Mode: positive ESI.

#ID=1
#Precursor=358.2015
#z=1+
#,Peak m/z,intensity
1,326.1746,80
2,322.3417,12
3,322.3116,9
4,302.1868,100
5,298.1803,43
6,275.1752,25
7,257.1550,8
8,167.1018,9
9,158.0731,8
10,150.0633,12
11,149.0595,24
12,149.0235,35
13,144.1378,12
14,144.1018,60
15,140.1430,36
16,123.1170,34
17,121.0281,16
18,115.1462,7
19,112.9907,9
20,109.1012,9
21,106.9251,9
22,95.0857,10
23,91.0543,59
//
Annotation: Best ion formula, uncertain: C21H28NO4+. (p = 0.79). Retention time: 812 s.
Fragment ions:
  326.1746 C20H24NO3+ loss of CH4O
  302.1868 C19H26O3+•
  298.1803 C19H24NO2+ loss of C2H4O2
  257.1550 C17H21O2+
  149.0595 C9H9O2+
  149.0235 C8H5O3+
  144.1378 C8H18NO+
  144.1018 C7H14NO2+
  140.1430 C9H18N+
  123.1170 C9H15+
  121.0281 C7H5O2+
  109.1012 C8H13+
  95.0857 C7H11+
  91.0543 C7H7+

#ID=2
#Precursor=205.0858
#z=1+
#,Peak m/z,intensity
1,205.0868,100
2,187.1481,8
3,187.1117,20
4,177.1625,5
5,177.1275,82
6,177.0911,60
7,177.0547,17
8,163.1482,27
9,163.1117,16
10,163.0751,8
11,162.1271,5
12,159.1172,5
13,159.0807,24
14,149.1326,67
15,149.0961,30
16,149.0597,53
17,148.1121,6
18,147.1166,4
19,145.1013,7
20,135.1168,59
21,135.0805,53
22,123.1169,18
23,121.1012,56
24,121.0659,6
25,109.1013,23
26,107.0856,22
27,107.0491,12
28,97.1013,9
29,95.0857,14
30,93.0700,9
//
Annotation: Best ion formula, uncertain: C12H13O3+. (p = 0.62). Retention time: 813 s.
Fragment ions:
  205.0868 precursor
  177.0911 C11H13O2+ loss of CO
  177.0547 C10H9O3+ loss of C2H4
  163.0751 C10H11O2+ loss of C2H2O
  159.0807 C11H11O+ loss of CH2O2
  149.0961 C10H13O+ loss of C2O2
  149.0597 C9H9O2+ loss of C3H4O
  135.0805 C9H11O+ loss of C3H2O2
  121.1012 C9H13+ loss of C3O3
  121.0659 C8H9O+ loss of C4H4O2
  107.0856 C8H11+ loss of C4H2O3
  107.0491 C7H7O+ loss of C5H6O2
  93.0700 C7H9+
Chance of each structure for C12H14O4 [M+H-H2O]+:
  4-(4-ethoxyphenyl)-4-oxobutanoic acid, CCOc1ccc(C(=O)CCC(=O)O)cc1 (0.23)
  none of these (0.77)

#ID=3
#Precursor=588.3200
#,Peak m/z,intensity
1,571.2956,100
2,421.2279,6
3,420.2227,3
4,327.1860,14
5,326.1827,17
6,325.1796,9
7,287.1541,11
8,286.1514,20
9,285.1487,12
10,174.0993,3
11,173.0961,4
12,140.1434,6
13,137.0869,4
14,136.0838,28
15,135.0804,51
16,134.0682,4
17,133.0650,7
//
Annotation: Precursor loses NH3 to 571.2956. Fragments with one fitting formula: 140.1434 C9H18N+. Retention time: 815 s.

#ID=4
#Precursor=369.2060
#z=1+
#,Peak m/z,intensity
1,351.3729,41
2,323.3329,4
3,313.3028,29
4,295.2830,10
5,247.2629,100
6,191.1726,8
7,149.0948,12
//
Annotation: The ion is C23H29O4+. This scan alone may not settle the call. Much of the strong signal is not assigned to this ion. Retention time: 817 s.

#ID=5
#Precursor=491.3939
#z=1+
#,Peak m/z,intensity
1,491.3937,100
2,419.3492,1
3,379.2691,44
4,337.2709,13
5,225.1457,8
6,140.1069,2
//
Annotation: Tentative formulas, best first: C28H51N4O3+ (score 0.28, explains 92%). Retention time: 821 s.

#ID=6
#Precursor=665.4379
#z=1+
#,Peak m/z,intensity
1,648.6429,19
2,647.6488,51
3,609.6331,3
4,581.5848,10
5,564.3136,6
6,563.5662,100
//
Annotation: Best ion formula, uncertain: C32H66NaO12+. Another ion of the same compound would help confirm this. Much of the strong signal is not assigned to this ion. Retention time: 823 s.

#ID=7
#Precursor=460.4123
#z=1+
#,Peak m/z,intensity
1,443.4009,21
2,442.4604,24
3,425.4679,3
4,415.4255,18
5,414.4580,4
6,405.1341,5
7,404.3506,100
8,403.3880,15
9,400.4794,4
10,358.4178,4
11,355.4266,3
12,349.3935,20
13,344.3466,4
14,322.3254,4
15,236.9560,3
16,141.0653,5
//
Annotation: Precursor loses C4H8 to 404.3506. Fragments with one fitting formula: 141.0653 C6H9N2O2+. Retention time: 826 s.

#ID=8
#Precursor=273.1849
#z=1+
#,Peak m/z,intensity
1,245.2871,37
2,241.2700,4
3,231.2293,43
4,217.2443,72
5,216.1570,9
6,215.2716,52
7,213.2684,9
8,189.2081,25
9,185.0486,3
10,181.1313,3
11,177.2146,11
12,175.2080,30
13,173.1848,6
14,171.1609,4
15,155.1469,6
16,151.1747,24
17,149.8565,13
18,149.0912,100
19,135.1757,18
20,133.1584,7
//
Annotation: The ion is C18H25O2+. This scan alone may not settle the call. Much of the strong signal is not assigned to this ion. Retention time: 828 s.

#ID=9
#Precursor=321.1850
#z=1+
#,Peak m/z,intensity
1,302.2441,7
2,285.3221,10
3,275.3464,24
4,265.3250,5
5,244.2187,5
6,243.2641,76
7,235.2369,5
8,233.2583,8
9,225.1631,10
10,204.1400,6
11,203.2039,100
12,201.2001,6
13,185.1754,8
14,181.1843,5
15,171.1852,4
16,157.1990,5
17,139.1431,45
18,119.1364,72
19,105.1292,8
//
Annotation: The ion is C22H25O2+. This scan alone may not settle the call. Much of the strong signal is not assigned to this ion. Retention time: 831 s.

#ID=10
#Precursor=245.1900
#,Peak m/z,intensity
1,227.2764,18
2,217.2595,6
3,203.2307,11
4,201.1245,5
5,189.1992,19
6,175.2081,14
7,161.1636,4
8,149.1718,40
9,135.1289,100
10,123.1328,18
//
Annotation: The ion is C17H25O+. This scan alone may not settle the call. Much of the strong signal is not assigned to this ion. Retention time: 832 s.

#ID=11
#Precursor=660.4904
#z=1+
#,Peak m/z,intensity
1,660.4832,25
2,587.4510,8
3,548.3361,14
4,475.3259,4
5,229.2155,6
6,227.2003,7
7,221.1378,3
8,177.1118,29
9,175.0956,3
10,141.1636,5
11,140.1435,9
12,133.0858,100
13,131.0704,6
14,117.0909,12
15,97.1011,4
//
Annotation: [M+NH4]+ of C32H66O12; a weak lead is CCCCCCCCCCOCCOCCOCCOCCOCCOCCOCCOCCOCCOCCOCCO or something close to it. Likely class: Organooxygen compounds. (p = 0.63). Retention time: 832 s.
Fragment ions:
  660.4832 precursor
  229.2155 C14H29O2+
  227.2003 C14H27O2+
  177.1118 C8H17O4+
  141.1636 C10H21+
  133.0858 C6H13O3+
  131.0704 C6H11O3+
  117.0909 C6H13O2+
Chance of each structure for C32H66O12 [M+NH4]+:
  CCCCCCCCCCOCCOCCOCCOCCOCCOCCOCCOCCOCCOCCOCCO (0.63)
  CC(C)CCCCCCCOCCOCCOCCOCCOCCOCCOCCOCCOCCOCCOCCO (0.03)
  none of these (0.34)

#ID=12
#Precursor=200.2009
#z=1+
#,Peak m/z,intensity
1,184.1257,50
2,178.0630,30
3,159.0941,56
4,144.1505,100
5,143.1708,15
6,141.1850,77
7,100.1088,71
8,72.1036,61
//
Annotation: The ion is C12H26NO+. Much of the strong signal is not assigned to this ion. Retention time: 838 s.

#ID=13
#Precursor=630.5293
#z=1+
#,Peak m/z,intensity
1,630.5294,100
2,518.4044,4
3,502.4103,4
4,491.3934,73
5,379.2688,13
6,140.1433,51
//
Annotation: Tentative formulas, best first: C36H72NO7+ (score 0.86, explains 96%). If C36H72NO7+: assigned ions: 518.4044 C28H56NO7+, 502.4103 C28H56NO6+, 491.3934 C27H55O7+, 379.2688 C19H39O7+. Retention time: 838 s.

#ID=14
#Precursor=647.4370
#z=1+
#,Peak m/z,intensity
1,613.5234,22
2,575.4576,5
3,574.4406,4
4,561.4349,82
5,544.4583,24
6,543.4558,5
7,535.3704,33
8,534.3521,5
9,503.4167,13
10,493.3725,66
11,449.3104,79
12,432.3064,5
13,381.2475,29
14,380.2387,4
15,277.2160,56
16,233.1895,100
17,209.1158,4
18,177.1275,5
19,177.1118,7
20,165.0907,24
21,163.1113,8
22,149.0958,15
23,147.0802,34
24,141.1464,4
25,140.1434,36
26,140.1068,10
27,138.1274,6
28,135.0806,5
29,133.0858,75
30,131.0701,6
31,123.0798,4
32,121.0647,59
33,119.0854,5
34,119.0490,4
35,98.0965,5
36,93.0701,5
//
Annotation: Best ion formula, uncertain: C34H63O11+. (p = 0.60). Retention time: 839 s.
Fragment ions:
  561.4349 C31H61O8+ loss of C3H2O3
  493.3725 C26H53O8+
  449.3104 C23H45O8+
  381.2475 C18H37O8+
  277.2160 C18H29O2+
  233.1895 C16H25O+
  209.1158 C12H17O3+
  177.1275 C12H17O+
  177.1118 C8H17O4+
  165.0907 C10H13O2+
  163.1113 C11H15O+
  149.0958 C10H13O+
  147.0802 C10H11O+
  135.0806 C9H11O+
  133.0858 C6H13O3+
  131.0701 C6H11O3+
  121.0647 C8H9O+
  119.0854 C9H11+
  119.0490 C8H7O+
  93.0701 C7H9+
Chance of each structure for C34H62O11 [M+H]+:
  Oxtoxynol-10, CC(C)(C)CC(C)(C)c1ccc(OCCOCCOCCOCCOCCOCCOCCOCCOCCOCCO)cc1 (0.30)
  CC(C)(C)c1ccc(OCCOCCOCCOCCOCCOCCOCCOCCOCCOCCO)c(C(C)(C)C)c1 (0.09)
  CCCCCCCCc1ccc(OCCOCCOCCOCCOCCOCCOCCOCCOCCOCCO)cc1 (0.04)
  none of these (0.57)

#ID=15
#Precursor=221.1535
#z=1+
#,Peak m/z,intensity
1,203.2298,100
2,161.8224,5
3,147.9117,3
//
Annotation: Best ion formula, uncertain: C14H21O2+. This scan alone may not settle the call. Much of the strong signal is not assigned to this ion. Retention time: 842 s.

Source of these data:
Source: Homo sapiens
Instrument: LTQ Orbitrap Velos
Sample metadata: material: primary human airway epithelial cells; time: 48 h; treatment: icMERS-CoV infection; method: lipidomics LC-MS/MS positive mode, HSS T3 column, LTQ Orbitrap Velos
Project: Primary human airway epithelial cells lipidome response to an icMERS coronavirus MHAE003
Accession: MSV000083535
